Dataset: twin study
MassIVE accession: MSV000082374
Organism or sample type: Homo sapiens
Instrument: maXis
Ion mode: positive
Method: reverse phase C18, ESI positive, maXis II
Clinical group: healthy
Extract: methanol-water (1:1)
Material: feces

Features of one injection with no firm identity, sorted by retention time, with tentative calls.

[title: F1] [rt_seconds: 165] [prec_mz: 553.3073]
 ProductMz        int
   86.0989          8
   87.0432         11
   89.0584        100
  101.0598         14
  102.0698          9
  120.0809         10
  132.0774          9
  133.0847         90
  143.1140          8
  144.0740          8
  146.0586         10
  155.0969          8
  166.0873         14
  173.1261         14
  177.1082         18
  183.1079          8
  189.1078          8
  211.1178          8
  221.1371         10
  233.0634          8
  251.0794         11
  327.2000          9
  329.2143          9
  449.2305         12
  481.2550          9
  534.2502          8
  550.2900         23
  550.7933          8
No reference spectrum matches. No confident formula. Fragments with one fitting formula: 120.0809 C8H10N+, 101.0598 C5H9O2+, 89.0584 C4H9O2+, 87.0432 C4H7O2+. Often a marker: 89.0584 (polyethylene glycol unit); isomers are possible.

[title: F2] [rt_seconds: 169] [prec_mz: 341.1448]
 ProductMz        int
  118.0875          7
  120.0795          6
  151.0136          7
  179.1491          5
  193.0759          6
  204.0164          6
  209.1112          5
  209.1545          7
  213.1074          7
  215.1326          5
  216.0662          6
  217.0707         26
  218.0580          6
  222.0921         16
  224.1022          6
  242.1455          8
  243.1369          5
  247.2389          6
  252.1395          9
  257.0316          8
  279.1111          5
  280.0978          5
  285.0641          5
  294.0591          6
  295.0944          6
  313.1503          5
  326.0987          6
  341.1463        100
Tentative composition C17H22N2NaO4+. This ion alone may not settle the call.

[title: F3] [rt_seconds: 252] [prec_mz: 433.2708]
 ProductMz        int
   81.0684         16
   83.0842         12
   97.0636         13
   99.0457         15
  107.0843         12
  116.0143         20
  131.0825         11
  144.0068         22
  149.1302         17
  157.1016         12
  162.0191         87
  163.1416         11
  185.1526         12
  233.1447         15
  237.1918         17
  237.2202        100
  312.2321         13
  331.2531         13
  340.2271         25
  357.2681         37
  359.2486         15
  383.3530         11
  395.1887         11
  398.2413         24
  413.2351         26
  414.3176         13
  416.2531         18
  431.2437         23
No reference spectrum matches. No confident formula. Fragments with one fitting formula: 107.0843 C8H11+, 83.0842 C6H11+.

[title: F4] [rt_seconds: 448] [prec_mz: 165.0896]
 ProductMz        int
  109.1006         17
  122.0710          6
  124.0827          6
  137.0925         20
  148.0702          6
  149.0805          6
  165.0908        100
Tentative composition C10H13O2+. A better scan would help confirm this.
